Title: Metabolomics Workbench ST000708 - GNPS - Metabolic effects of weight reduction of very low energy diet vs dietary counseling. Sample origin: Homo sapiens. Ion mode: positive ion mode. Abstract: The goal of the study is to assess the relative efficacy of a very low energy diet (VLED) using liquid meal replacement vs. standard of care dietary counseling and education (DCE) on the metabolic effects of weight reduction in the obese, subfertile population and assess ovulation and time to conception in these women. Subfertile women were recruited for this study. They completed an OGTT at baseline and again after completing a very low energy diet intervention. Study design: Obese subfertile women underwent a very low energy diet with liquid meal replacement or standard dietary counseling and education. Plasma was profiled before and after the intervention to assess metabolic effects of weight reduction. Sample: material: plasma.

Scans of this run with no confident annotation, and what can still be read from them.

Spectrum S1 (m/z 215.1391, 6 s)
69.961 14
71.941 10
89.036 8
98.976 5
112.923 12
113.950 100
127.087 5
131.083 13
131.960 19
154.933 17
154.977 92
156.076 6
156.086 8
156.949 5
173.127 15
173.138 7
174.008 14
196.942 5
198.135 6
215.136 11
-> Ion formula probably C10H19N2O3+. Another ion of the same compound would help confirm this. Much of the strong signal is not assigned to this ion.

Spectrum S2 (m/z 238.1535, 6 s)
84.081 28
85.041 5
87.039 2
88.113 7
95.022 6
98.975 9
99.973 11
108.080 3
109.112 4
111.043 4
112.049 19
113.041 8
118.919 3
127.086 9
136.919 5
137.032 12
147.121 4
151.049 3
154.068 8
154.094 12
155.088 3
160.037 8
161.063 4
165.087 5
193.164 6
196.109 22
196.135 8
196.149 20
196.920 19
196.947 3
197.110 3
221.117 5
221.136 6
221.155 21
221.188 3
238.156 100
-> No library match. No confident formula. By mass alone: 108.080 C7H10N+, 84.081 C5H10N+. Possible markers: 84.081 (lysine or pipecolate immonium).

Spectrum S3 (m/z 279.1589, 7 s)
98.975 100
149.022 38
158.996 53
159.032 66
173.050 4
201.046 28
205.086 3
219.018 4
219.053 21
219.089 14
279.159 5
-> Likely calcium adduct ion: CaC10H27N2O4+.

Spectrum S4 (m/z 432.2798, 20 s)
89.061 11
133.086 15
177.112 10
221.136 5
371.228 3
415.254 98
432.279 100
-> [M+NH4]+ of C18H38O10, probably Nonaethylene glycol, OCCOCCOCCOCCOCCOCCOCCOCCOCCO.
Peaks: m/z 432.279 C18H42NO10+ (precursor) | m/z 415.254 C18H39O10+ (NH3 lost) | m/z 177.112 C8H17O4+ (piece *CCOCCOCCOCCO) | m/z 133.086 C6H13O3+ (piece *CCOCCOCCO)
Candidates for C18H38O10 [M+NH4]+, with the chance of each: Nonaethylene glycol, OCCOCCOCCOCCOCCOCCOCCOCCOCCO: 0.86 | none of these: 0.14

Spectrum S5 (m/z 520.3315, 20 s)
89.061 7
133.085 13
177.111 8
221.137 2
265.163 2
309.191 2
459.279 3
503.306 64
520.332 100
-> [M+NH4]+ of C22H46O12, probably undecaethylene glycol, OCCOCCOCCOCCOCCOCCOCCOCCOCCOCCOCCO.
Peaks: m/z 520.332 C22H50NO12+ (precursor) | m/z 503.306 C22H47O12+ (NH3 lost) | m/z 133.085 C6H13O3+ (piece *CCOCCOCCO) | m/z 89.061 C4H9O2+ (piece *CCOCCO)
Candidates for C22H46O12 [M+NH4]+, with the chance of each: undecaethylene glycol, OCCOCCOCCOCCOCCOCCOCCOCCOCCOCCOCCO: 0.85 | none of these: 0.15

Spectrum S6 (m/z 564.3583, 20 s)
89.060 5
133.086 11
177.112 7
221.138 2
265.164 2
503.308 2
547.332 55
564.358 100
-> [M+NH4]+ of C24H50O13, probably dodecaethylene glycol, OCCOCCOCCOCCOCCOCCOCCOCCOCCOCCOCCOCCO.
Peaks: m/z 564.358 C24H54NO13+ (precursor) | m/z 547.332 C24H51O13+ (NH3 lost) | m/z 503.308 C22H47O12+ (piece *OCCOCCOCCOCCOCCOCCOCCOCCOCCOCCOCCO) | m/z 177.112 C8H17O4+ (piece *CCOCCOCCOCCO) | m/z 133.086 C6H13O3+ (piece *CCOCCOCCO) | m/z 89.060 C4H9O2+ (piece *CCOCCO)
Candidates for C24H50O13 [M+NH4]+, with the chance of each: dodecaethylene glycol, OCCOCCOCCOCCOCCOCCOCCOCCOCCOCCOCCOCCO: 0.80 | none of these: 0.20

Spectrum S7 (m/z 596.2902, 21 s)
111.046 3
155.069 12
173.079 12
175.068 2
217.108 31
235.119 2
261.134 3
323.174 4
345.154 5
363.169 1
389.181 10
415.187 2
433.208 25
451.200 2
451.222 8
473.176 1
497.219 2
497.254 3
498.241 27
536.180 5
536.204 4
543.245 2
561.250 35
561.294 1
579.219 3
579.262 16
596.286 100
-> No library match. No confident formula. Mass differences fit NH3 to 579.262, H2O + NH3 to 561.250.

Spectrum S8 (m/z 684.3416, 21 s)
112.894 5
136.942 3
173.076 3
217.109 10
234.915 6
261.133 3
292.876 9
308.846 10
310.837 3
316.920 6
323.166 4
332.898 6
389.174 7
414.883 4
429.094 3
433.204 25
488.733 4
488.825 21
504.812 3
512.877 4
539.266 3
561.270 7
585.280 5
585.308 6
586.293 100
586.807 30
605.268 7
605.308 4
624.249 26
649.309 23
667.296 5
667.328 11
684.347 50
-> Composition C30H54NO16+; not identified further. This scan alone may not settle the call.

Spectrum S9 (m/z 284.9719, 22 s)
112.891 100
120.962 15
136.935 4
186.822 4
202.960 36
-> Likely inorganic or metal-containing ion.

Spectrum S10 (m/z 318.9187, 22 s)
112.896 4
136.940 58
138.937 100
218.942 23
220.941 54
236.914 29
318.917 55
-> Likely inorganic or metal-containing ion.

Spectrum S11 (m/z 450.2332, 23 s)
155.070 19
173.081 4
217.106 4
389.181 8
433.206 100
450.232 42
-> [M+NH4]+ of C20H32O10, probably 1,4,7,14,17,20-hexaoxacyclohexacosane-8,13,21,26-tetrone, O=C1CCCCC(=O)OCCOCCOC(=O)CCCCC(=O)OCCOCCO1.
Peaks: m/z 450.232 C20H36NO10+ (precursor) | m/z 433.206 C20H33O10+ (NH3 lost) | m/z 389.181 C18H29O9+ (C2H7NO lost) | m/z 217.106 C10H17O5+ | m/z 173.081 C8H13O4+ | m/z 155.070 C8H11O3+
Candidates for C20H32O10 [M+NH4]+, with the chance of each: 1,4,7,14,17,20-hexaoxacyclohexacosane-8,13,21,26-tetrone, O=C1CCCCC(=O)OCCOCCOC(=O)CCCCC(=O)OCCOCCO1: 0.74 | none of these: 0.26

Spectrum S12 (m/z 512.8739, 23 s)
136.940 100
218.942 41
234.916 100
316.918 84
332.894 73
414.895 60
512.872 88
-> Likely inorganic or metal-containing ion.

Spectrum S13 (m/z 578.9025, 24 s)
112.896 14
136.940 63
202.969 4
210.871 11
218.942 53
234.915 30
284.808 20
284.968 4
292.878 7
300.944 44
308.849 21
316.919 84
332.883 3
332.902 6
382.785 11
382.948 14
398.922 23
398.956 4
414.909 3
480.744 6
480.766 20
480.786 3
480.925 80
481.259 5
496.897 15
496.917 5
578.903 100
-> Likely inorganic or metal-containing ion.

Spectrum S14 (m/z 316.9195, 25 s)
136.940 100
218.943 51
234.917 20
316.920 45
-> Likely salt cluster ion: C4H9O8PNaK2+.

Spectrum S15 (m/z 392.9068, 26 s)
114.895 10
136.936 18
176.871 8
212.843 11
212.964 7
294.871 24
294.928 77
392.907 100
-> Likely inorganic or metal-containing ion.
